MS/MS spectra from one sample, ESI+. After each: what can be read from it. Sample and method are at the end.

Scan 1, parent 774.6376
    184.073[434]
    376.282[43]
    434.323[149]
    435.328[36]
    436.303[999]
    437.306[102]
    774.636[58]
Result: Composition C44H89NO7P+; not identified further. Much of the strong signal is not assigned to this ion. Retention 15.5 min.

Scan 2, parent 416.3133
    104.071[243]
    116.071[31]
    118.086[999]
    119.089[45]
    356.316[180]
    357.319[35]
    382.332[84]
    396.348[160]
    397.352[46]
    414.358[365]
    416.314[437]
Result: Best ion formula, uncertain: C24H43NNaO3+. Another ion of the same compound would help confirm this. Confidence 0.70. Retention 16.0 min.
Annotated peaks: 416.314 C24H43NNaO3+ precursor; 356.316 C21H42NO3+ loss of C3HNa; 118.086 C5H12NO2+; 104.071 C4H10NO2+

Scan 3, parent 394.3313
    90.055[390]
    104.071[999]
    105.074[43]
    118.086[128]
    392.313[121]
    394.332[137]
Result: Ion C24H44NO3+, likely [M+H]+ of C24H43NO3; structure open. Likely class: Carboxylic acids and derivatives. Confidence 0.73. Retention 16.1 min.
Annotated peaks: 394.332 C24H44NO3+ precursor; 118.086 C5H12NO2+; 104.071 C4H10NO2+; 90.055 C3H8NO2+

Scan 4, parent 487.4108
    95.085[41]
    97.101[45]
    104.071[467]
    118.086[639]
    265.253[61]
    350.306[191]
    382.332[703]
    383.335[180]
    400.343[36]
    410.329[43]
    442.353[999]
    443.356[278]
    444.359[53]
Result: Best ion formula, uncertain: C27H55N2O5+. Confidence 0.51. Retention 16.5 min.
Annotated peaks: 442.353 C25H48NO5+ loss of C2H7N; 382.332 C23H44NO3+ loss of C4H11NO2; 265.253 C18H33O+; 118.086 C5H12NO2+; 104.071 C4H10NO2+; 97.101 C7H13+; 95.085 C7H11+

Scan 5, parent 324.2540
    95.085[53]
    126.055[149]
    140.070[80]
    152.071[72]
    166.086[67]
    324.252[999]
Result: Ion C19H34NO3+, likely [M+H]+ of C19H33NO3; structure open. Confidence 0.88. Retention 17.2 min.
Ranked candidates for C19H33NO3 [M+H]+: melophlin B, CCCCCCCCC(C)CCC(O)=C1C(=O)C(C)N(C)C1=O (0.05); CC(C)CCCCCCCCCCC(O)=C1C(=O)CN(C)C1=O (0.05); Melophlin C, CCCCCCCC(C)CCCC(O)=C1C(=O)C(C)N(C)C1=O (0.04); not listed (0.86)
Annotated peaks: 324.252 C19H34NO3+ precursor; 166.086 C9H12NO2+ loss of C10H22O; 152.071 C8H10NO2+ loss of C11H24O; 140.070 C7H10NO2+ loss of C12H24O; 126.055 C6H8NO2+ loss of C13H26O; 95.085 C7H11+

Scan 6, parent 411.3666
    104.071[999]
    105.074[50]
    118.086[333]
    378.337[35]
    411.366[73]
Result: Ion C25H48NO3+, likely [M+H]+ of C25H47NO3; structure open. The selected precursor is its M+1 isotope peak. Confidence 0.78. Retention 17.3 min.

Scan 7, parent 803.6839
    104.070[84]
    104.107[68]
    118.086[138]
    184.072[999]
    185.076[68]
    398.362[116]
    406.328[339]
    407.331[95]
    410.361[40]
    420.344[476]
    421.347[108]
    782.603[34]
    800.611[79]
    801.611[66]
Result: Small ions: 118.086 C5H12NO2+, 104.107 C5H14NO+, 104.070 C4H10NO2+. No formula scored well. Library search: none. Retention 17.5 min.

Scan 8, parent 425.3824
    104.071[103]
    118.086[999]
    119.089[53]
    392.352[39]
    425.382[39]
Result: Small ions: 118.086 C5H12NO2+, 104.071 C4H10NO2+. Formula candidates: C24H49N4O2+ 0.30. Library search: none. Retention 17.7 min.

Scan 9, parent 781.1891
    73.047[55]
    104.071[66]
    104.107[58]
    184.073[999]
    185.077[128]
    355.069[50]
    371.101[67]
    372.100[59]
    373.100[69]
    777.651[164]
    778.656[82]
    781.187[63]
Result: Small ions: 104.107 C5H14NO+, 104.071 C4H10NO2+. No formula scored well. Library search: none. Retention 18.3 min.

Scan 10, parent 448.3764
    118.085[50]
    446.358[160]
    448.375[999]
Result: Best ion formula, uncertain: C26H51NNaO3+. Another ion of the same compound would help confirm this. Retention 18.3 min.

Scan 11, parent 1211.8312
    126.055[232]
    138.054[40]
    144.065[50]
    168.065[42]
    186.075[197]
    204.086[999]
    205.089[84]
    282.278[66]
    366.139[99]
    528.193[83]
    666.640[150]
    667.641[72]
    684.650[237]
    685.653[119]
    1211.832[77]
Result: Tentatively CCCCCCCCCCCCCCCCCCCCCCC(O)C(=O)NC(COC1OC(CO)C(O)C(OC2OC(CO)C(O)C(O)C2NC(C)=O)C1OC1OC(CO)C(O)C(O)C1O)C(O)C(O)CCCCCCCCCCCCCC or a related isomer (C62H118N2O20, [M+H]+). Confidence 0.52. Retention 24.4 min.
Annotated peaks: 1211.832 C62H119N2O20+ precursor; 366.139 C14H24NO10+; 282.278 C18H36NO+; 204.086 C8H14NO5+; 186.075 C8H12NO4+; 168.065 C8H10NO3+; 144.065 C6H10NO3+; 126.055 C6H8NO2+

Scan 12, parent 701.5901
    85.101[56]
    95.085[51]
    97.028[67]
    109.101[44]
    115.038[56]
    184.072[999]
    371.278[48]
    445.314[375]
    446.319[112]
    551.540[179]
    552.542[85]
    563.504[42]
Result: Small ions: 115.038 C5H7O3+, 95.085 C7H11+, 85.101 C6H13+. No formula scored well. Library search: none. Retention 24.7 min.

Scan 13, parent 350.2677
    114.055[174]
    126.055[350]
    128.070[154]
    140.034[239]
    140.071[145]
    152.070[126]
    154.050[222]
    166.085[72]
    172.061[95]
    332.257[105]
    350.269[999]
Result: Ion C21H36NO3+, likely [M+H]+ of C21H35NO3; structure open. Confidence 0.78. Retention 24.9 min.
Ranked candidates for C21H35NO3 [M+H]+: CCCCCCC=CCCCCCCCC(O)=C1C(=O)CN(C)C1=O (in silico) (0.10); not listed (0.90)
Annotated peaks: 350.269 C21H36NO3+ precursor; 332.257 C21H34NO2+ loss of H2O; 166.085 C9H12NO2+ loss of C12H24O; 154.050 C7H8NO3+ loss of C14H28; 152.070 C8H10NO2+ loss of C13H26O; 140.071 C7H10NO2+; 140.034 C6H6NO3+; 128.070 C6H10NO2+; 126.055 C6H8NO2+; 114.055 C5H8NO2+

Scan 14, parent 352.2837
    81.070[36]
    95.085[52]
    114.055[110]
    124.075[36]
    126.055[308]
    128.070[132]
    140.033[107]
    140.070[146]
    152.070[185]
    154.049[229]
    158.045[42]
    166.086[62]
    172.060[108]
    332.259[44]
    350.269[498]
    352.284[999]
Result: Ion C21H38NO3+, likely [M+H]+ of C21H37NO3; structure open. Confidence 0.83. Retention 25.0 min.
Ranked candidates for C21H37NO3 [M+H]+: CC(C)CCC(C)CCCCCCCCC(O)=C1C(=O)CN(C)C1=O (0.06); melophlin Q, CC(C)CCCCCCCCCCCC(O)=C1C(=O)C(C)N(C)C1=O (0.05); CC(C)CCCCCCCCCCCCC(O)=C1C(=O)CN(C)C1=O (0.04); CCC(C)CCCCCCCCCCCC(O)=C1C(=O)CN(C)C1=O (0.03); not listed (0.82)
Annotated peaks: 352.284 C21H38NO3+ precursor; 166.086 C9H12NO2+ loss of C12H26O; 154.049 C7H8NO3+ loss of C14H30; 152.070 C8H10NO2+; 140.070 C7H10NO2+; 140.033 C6H6NO3+; 128.070 C6H10NO2+; 126.055 C6H8NO2+; 124.075 C7H10NO+; 114.055 C5H8NO2+; 95.085 C7H11+; 81.070 C6H9+

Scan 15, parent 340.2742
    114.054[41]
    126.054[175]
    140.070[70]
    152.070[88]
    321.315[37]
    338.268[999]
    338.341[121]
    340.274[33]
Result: Ion C20H36NO3+, likely [M+H]+ of C20H35NO3; structure open. The selected precursor is its M+2 isotope peak. Confidence 0.80. Retention 25.0 min.

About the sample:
Species: Melophlus (sponge)
This injection: extract: dichloromethane-methanol (1:1); method: C18 reversed phase, positive ESI, Bruker ImpactII Qq-TOF; material: frozen sponge tissue; setting: Guam
Title: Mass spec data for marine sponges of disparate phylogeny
